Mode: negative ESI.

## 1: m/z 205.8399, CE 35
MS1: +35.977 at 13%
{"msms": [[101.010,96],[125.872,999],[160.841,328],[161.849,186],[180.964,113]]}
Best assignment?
Reads as inorganic or metal-containing ion. Confidence 0.80. Elutes at 118 s.

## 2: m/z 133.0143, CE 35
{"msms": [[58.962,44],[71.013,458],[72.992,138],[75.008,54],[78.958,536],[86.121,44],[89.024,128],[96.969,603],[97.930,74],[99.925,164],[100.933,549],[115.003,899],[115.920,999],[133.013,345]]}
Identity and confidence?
Losses from the precursor: H2O to 115.003. Ion formula C4H5O5-; adduct and structure open. Some main peaks are unassigned, so the spectrum may be mixed. The spectrum may be mixed. Elutes at 116 s.

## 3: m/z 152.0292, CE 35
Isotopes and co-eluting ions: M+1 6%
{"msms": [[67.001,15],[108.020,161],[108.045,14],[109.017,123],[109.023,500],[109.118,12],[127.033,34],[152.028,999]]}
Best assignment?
Losses from the precursor: HNCO to 109.023. Elutes at 121 s.

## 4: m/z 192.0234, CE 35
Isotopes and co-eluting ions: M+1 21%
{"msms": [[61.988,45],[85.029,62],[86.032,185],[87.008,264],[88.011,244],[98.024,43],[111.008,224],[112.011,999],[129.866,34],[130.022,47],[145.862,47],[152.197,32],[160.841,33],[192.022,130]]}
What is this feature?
Ion formula C6H7O7-; adduct and structure open. What was isolated is the M+1 isotope of that ion. Elutes at 114 s.

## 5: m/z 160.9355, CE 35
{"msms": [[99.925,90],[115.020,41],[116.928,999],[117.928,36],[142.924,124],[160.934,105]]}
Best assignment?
Reads as inorganic or metal-containing ion. Confidence 0.80. Elutes at 123 s.

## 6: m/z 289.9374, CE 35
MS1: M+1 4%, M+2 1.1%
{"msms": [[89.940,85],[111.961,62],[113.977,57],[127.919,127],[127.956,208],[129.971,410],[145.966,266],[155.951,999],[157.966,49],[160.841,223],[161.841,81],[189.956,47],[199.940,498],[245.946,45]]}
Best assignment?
Reads as inorganic or metal-containing ion. Confidence 0.80. Elutes at 115 s.

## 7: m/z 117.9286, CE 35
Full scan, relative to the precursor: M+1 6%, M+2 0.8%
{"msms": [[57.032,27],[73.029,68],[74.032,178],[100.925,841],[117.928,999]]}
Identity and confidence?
Reads as inorganic or metal-containing ion. This scan alone may not settle the call. Confidence 0.78. Elutes at 123 s.

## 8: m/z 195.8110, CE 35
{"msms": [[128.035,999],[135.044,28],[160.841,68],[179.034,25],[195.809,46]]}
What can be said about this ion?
Reads as inorganic or metal-containing ion. This scan alone may not settle the call. Confidence 0.78. The spectrum may be mixed. Elutes at 120 s.

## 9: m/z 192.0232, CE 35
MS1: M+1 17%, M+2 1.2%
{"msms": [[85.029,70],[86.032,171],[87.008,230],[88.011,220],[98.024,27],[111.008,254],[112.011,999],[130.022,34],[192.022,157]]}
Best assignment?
Ion formula C6H7O7-; adduct and structure open. What was isolated is the M+1 isotope of that ion. Elutes at 119 s.

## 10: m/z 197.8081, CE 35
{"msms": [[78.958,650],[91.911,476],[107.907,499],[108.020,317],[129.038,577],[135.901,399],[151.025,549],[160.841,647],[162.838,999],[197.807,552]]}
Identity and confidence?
Reads as inorganic or metal-containing ion. Confidence 0.65. Elutes at 119 s.

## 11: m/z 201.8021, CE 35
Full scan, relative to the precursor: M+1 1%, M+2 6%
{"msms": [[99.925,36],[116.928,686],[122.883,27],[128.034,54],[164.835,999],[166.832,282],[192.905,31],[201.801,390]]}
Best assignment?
Reads as inorganic or metal-containing ion. Confidence 0.80. Elutes at 115 s.

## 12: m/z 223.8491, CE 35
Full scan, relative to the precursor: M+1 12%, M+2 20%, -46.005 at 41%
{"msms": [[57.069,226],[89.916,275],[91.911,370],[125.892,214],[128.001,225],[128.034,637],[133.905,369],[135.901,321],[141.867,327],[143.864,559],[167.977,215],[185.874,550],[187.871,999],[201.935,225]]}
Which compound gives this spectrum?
Reads as inorganic or metal-containing ion. Confidence 0.65. Elutes at 116 s.

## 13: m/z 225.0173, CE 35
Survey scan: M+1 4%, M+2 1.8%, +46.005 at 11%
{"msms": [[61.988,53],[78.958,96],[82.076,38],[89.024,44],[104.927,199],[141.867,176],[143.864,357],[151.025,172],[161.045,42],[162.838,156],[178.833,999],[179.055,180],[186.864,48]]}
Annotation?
Reads as inorganic or metal-containing ion. Confidence 0.80. Elutes at 116 s.

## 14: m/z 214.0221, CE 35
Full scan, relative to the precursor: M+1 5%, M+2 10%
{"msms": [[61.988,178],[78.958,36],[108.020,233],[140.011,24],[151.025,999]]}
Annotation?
Ion formula C5H4N5O5-; adduct and structure open. Elutes at 123 s.

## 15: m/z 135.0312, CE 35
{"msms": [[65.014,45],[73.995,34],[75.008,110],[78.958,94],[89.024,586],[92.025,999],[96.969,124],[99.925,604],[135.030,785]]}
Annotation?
Losses from the precursor: HNCO to 92.025. Ion formula C5H3N4O-; adduct and structure open. The spectrum may be mixed. Elutes at 118 s.

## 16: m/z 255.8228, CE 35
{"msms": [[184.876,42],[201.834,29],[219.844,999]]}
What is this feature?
Reads as inorganic or metal-containing ion. Confidence 0.80. Elutes at 115 s.

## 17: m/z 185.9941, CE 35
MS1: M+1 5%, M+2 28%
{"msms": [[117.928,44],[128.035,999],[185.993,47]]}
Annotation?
C5H6ClNNaO3-; most likely C5H8ClNO3 as [M+Na-2H]-. No structure assigned. Another ion of the same compound would help confirm this. Confidence 0.75. Elutes at 116 s.

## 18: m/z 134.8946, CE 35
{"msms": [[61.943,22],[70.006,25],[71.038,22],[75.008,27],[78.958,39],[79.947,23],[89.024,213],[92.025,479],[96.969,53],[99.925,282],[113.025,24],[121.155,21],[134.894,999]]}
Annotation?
No confident match or formula. Elutes at 119 s.

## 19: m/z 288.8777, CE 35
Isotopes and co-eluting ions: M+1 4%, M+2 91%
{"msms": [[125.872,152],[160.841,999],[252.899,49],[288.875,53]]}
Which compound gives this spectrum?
Reads as inorganic or metal-containing ion. Confidence 0.80. Elutes at 114 s.

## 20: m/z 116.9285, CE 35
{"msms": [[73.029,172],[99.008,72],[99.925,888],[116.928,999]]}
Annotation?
Reads as inorganic or metal-containing ion. This scan alone may not settle the call. Confidence 0.78. Elutes at 122 s.

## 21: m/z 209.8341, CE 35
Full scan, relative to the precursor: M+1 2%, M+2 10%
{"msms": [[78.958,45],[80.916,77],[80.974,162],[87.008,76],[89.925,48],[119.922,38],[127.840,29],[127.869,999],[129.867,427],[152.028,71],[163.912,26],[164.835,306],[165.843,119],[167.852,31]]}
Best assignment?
Reads as inorganic or metal-containing ion. Confidence 0.80. Elutes at 114 s.

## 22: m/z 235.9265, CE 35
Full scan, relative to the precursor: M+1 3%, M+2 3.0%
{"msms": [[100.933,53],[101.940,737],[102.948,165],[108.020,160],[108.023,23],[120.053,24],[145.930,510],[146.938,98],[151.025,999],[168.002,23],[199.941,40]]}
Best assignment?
Reads as inorganic or metal-containing ion. Confidence 0.80. Elutes at 122 s.

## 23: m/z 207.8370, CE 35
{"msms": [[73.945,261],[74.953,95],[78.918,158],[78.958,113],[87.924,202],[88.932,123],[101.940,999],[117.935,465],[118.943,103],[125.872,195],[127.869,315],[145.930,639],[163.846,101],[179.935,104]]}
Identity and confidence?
Reads as inorganic or metal-containing ion. Confidence 0.80. The spectrum may be mixed. Elutes at 118 s.

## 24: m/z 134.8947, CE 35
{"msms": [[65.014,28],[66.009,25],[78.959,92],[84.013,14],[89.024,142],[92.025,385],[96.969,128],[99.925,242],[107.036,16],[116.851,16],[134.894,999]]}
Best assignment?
Not annotated. Elutes at 114 s.

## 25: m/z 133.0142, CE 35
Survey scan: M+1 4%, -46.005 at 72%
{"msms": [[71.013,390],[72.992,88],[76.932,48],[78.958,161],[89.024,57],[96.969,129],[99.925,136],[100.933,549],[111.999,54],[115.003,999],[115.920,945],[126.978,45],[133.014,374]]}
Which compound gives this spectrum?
Losses from the precursor: H2O to 115.003. Ion formula C4H5O5-; adduct and structure open. Elutes at 124 s.

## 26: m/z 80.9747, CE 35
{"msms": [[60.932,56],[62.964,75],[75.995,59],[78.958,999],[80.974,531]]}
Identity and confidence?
Ion formula H2O3P-; adduct and structure open. May be an in-source fragment. Elutes at 115 s.

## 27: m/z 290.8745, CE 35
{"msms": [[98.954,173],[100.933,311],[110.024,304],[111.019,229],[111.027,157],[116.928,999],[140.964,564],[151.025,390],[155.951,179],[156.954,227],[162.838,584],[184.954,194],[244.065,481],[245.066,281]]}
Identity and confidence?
Reads as inorganic or metal-containing ion. This scan alone may not settle the call. Confidence 0.78. The spectrum may be mixed. Elutes at 119 s.

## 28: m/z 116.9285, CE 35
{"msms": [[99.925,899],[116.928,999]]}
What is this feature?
Reads as inorganic or metal-containing ion. This scan alone may not settle the call. Confidence 0.78. Elutes at 117 s.

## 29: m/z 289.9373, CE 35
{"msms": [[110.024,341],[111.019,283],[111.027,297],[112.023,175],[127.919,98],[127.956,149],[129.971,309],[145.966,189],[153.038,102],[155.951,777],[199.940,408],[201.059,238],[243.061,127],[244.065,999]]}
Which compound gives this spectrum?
Likely iron adduct ion: FeC7H6O9-. Confidence 0.53. The spectrum may be mixed. Elutes at 121 s.

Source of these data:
Species: Homo sapiens
Instrument: Thermo Fusion Tribrid Orbitrap
Study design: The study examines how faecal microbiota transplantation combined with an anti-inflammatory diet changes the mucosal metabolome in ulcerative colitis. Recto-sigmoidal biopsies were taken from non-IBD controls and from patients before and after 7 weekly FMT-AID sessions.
Treatment: none (non-IBD control)
Material: colon biopsy
Clinical group: non-IBD control
This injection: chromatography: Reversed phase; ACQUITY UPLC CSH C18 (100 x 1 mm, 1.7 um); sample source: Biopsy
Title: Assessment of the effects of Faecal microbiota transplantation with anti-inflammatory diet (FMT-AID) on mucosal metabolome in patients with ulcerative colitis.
